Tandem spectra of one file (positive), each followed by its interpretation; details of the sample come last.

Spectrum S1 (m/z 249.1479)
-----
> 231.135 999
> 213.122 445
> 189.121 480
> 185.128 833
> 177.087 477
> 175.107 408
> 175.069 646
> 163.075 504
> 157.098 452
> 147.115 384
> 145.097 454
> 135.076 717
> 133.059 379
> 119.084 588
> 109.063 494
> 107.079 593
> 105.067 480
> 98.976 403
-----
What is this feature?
Ion formula C15H21O3+; adduct and structure open. Some main peaks are unassigned, so the spectrum may be mixed. Retention 51 s.

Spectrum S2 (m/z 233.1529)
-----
> 131.079 220
> 118.063 148
> 117.073 131
> 116.058 216
> 115.050 132
> 109.064 163 = C7H9O+
> 105.073 500
> 91.104 157
> 91.053 999 = C7H7+
> 83.049 160 = C5H7O+
> 81.066 147
> 79.058 193
> 77.037 593 = C6H5+
> 69.032 196 = C4H5O+
> 67.054 495 = C5H7+
> 59.049 131 = C3H7O+
> 56.964 148
> 55.055 441 = C4H7+
-----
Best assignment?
Likely formula C15H20O2 ([M+H]+, ion C15H21O2+). Retention 74 s.

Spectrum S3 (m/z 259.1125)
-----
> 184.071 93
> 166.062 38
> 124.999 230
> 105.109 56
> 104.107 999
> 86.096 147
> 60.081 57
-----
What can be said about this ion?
Low-mass fragments fit 104.107 C5H14NO+, 86.096 C5H12N+, 60.081 C3H10N+. Retention 80 s.

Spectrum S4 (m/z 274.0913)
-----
> 164.072 123
> 154.047 96
> 119.082 92
> 114.051 94
> 109.023 107
> 98.984 100
> 97.029 720 = C5H5O2+
> 91.054 190 = C7H7+
> 86.031 105
> 85.046 97
> 84.044 999 = C4H6NO+
> 81.031 101
> 70.062 116
> 69.037 127
> 68.049 252 = C4H6N+
> 57.035 104
> 56.051 517
> 55.018 145 = C3H3O+
-----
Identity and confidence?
Tentative composition C11H16NO7+. Retention 82 s.

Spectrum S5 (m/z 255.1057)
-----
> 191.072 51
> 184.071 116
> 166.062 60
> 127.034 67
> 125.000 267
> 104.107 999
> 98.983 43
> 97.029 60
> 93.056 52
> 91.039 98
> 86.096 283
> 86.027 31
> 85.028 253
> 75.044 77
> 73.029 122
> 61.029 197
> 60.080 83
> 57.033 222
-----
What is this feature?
Low-mass fragments fit 104.107 C5H14NO+, 75.044 C3H7O2+, 73.029 C3H5O2+, 61.029 C2H5O2+, 60.080 C3H10N+, 57.033 C3H5O+. Retention 85 s.

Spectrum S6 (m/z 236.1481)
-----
> 236.148 999 = C10H22NO5+ precursor
> 147.110 29
> 146.093 28
> 144.101 31 = C7H14NO2+ from *CCC(C(=O)[O-])[N+](C)(C)C
> 131.073 111
> 118.093 42
> 105.068 30
> 97.029 29 = C5H5O2+
> 87.044 152 = C4H7O2+
> 85.028 44 = C4H5O2+
> 83.050 41 = C5H7O+
> 75.042 144 = C3H7O2+
> 73.030 46
> 60.081 120 = C3H10N+ protonated trimethylamine
> 59.074 123
> 58.065 234 = C3H8N+
> 57.034 180 = C3H5O+
> 55.019 29 = C3H3O+
-----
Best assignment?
[M+H]+ of C10H21NO5, probably C[N+](C)(C)C(CCOCC(O)CO)C(=O)[O-]. Retention 86 s.
Ranked candidates for C10H21NO5 [M+H]+: C[N+](C)(C)C(CCOCC(O)CO)C(=O)[O-] (0.72); something else (0.28)

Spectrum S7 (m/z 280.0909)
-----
> 221.016 245 = C5H11NaO6P+
> 169.093 88
> 164.121 85
> 159.111 60
> 135.077 52
> 105.109 156
> 104.106 999 = C5H14NO+
> 101.063 151
> 98.973 148
> 91.055 175 = C7H7+
> 86.096 518 = C5H12N+
> 85.031 71
> 84.051 61
> 79.055 86 = C6H7+
> 71.071 98
> 59.064 71
> 59.046 66
> 59.009 69
-----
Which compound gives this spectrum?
Tentatively Glycero-3-phosphocholine, C[N+](C)(C)CCOP(=O)([O-])OCC(O)CO (C8H20NO6P, [M+Na]+). Retention 91 s.
Ranked candidates for C8H20NO6P [M+Na]+: Glycero-3-phosphocholine, C[N+](C)(C)CCOP(=O)([O-])OCC(O)CO (0.58); beta-glycerylphosphocholine, C[N+](C)(C)CCOP(=O)([O-])OC(CO)CO (0.10); something else (0.32)

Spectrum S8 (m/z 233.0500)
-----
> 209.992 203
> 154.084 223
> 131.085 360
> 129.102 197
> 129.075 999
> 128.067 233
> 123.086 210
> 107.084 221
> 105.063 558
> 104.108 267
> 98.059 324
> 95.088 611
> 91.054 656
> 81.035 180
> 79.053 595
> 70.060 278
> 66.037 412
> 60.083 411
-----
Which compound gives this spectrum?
Unassigned. Retention 92 s.

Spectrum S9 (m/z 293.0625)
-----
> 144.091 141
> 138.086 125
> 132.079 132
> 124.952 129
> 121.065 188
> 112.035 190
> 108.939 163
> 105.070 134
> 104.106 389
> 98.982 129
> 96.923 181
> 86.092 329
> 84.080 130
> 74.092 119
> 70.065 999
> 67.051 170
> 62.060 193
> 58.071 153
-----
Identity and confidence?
Low-mass fragments fit 105.070 C8H9+, 84.080 C5H10N+, 70.065 C4H8N+, 62.060 C2H8NO+. Retention 95 s.

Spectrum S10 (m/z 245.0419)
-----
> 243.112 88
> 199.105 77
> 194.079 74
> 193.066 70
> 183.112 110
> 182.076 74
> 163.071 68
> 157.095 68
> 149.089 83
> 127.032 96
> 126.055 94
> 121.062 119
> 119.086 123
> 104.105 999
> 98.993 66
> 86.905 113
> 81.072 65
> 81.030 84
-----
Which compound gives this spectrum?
Low-mass fragments fit 126.055 C6H8NO2+. Retention 96 s.

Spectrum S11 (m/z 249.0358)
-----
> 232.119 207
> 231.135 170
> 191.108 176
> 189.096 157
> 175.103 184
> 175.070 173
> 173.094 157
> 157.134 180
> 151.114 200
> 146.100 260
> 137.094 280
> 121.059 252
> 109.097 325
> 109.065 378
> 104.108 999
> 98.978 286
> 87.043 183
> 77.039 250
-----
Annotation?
Low-mass fragments fit 87.043 C4H7O2+, 77.039 C6H5+. Retention 98 s.

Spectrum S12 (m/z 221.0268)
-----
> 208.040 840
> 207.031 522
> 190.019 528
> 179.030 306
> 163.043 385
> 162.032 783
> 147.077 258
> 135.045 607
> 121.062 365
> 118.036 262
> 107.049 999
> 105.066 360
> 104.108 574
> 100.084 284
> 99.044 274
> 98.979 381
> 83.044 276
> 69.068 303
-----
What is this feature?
No annotation. Retention 99 s.

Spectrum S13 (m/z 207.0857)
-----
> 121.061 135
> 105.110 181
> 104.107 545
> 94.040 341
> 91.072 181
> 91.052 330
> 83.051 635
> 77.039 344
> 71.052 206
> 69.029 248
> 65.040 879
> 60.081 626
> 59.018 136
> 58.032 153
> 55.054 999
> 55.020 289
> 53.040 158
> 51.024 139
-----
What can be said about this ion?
Tentative composition C8H15O6+. Some main peaks are unassigned, so the spectrum may be mixed. Retention 102 s.

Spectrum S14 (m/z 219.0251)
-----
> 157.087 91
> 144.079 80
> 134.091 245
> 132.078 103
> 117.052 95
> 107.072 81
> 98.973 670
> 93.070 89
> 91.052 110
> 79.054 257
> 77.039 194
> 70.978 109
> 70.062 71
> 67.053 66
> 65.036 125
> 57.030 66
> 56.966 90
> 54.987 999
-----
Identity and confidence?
Low-mass fragments fit 77.039 C6H5+. Retention 103 s.

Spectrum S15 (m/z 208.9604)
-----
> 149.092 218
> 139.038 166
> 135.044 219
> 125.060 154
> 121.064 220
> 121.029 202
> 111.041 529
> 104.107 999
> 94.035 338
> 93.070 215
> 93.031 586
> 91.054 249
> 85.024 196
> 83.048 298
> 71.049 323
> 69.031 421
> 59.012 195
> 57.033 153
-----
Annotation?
No annotation. Retention 103 s.

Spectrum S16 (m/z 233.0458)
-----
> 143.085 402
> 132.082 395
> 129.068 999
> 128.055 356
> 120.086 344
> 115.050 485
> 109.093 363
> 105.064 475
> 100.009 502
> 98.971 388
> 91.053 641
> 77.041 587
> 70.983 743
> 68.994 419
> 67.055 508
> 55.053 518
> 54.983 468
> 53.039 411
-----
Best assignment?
Low-mass fragments fit 55.053 C4H7+, 53.039 C4H5+. Retention 105 s.

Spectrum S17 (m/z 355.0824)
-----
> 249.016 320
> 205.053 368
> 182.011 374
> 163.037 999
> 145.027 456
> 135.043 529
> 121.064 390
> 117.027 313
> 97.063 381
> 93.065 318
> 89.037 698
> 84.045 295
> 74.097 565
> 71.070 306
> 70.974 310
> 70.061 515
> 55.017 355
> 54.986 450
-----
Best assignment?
Low-mass fragments fit 84.045 C4H6NO+, 74.097 C4H12N+, 55.017 C3H3O+. Retention 110 s.

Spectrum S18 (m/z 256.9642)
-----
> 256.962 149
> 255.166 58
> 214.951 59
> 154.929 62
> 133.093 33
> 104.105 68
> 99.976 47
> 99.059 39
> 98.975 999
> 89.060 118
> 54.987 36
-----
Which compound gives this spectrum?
No annotation. Retention 116 s.

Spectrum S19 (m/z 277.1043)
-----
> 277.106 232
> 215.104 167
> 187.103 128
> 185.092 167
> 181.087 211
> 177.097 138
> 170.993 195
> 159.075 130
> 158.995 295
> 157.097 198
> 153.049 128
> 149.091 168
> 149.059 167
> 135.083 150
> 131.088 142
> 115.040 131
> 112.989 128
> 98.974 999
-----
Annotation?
Tentative composition C15H17O5+. This scan alone may not settle the call. Some main peaks are unassigned, so the spectrum may be mixed. Retention 117 s.

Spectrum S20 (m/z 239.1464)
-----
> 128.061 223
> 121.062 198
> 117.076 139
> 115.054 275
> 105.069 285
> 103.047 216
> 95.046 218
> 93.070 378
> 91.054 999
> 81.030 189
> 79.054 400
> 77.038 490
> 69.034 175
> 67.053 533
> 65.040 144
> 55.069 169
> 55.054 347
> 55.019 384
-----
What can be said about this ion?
Low-mass fragments fit 93.070 C7H9+, 91.054 C7H7+, 79.054 C6H7+, 77.038 C6H5+, 55.054 C4H7+, 55.019 C3H3O+. Retention 124 s.

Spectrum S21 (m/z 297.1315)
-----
> 154.074 455
> 145.096 422
> 131.084 566
> 129.066 611
> 128.058 798
> 119.084 582 = C9H11+
> 117.069 613 = C9H9+
> 115.052 535 = C9H7+
> 109.062 408
> 105.070 904 = C8H9+
> 103.053 416 = C8H7+
> 95.049 422 = C6H7O+
> 93.069 589 = C7H9+
> 91.054 999 = C7H7+
> 79.054 567 = C6H7+
> 69.033 438 = C4H5O+
> 67.055 451 = C5H7+
> 55.054 410 = C4H7+
-----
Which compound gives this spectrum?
Likely formula C15H20O6 ([M+H]+, ion C15H21O6+). This scan alone may not settle the call. Retention 126 s.

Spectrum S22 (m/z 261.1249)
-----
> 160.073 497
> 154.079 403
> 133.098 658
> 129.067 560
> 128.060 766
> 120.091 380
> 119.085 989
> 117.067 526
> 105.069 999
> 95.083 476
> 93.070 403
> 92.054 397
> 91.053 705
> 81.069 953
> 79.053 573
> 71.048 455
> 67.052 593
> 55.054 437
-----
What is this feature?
Low-mass fragments fit 93.070 C7H9+, 55.054 C4H7+. Retention 132 s.

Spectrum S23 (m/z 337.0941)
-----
> 164.040 59
> 163.145 34
> 163.038 999 = C9H7O3+
> 146.029 48
> 145.103 34
> 145.027 410 = C9H5O2+
> 135.043 370 = C8H7O2+
> 117.033 332 = C8H5O+
> 107.048 48 = C7H7O+
> 95.048 41 = C6H7O+
> 89.037 143 = C7H5+
> 77.040 44 = C6H5+
-----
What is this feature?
Likely formula C16H16O8 ([M+H]+, ion C16H17O8+). Retention 140 s.
Ranked candidates for C16H16O8 [M+H]+: Dactylifric acid, O=C(C=Cc1ccc(O)c(O)c1)OC1C=C(C(=O)O)CC(O)C1O (0.14); 3-Caffeoylquinic acid lactone, O=C(C=Cc1ccc(O)c(O)c1)OC1CC2(O)CC(OC2=O)C1O (0.09); 4-o-caffeoylshikimic acid, O=C(C=Cc1ccc(O)c(O)c1)OC1C(O)C=C(C(=O)O)CC1O (0.07); O=C(C=Cc1ccc(O)c(O)c1)OC12CC(O)C(O)C(C1)OC2=O (0.05); something else (0.65)

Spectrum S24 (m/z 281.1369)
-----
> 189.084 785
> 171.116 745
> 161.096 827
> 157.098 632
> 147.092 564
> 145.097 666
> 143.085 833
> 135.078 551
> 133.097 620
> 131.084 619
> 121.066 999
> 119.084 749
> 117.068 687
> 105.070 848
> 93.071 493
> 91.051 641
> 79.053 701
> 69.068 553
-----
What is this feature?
Likely formula C15H20O5 ([M+H]+, ion C15H21O5+). Some main peaks are unassigned, so the spectrum may be mixed. Retention 142 s.

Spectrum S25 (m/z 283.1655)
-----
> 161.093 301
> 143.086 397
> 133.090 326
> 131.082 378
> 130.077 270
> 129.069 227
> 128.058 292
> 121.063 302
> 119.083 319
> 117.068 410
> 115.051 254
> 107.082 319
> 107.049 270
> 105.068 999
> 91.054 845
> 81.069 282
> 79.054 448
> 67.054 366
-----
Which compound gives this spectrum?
Low-mass fragments fit 79.054 C6H7+, 67.054 C5H7+. Retention 144 s.

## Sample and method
Organism or sample type: Sarcandra hainanensis
MS platform: 6520B Q-TOF LC/MS
Material: plant extract
Data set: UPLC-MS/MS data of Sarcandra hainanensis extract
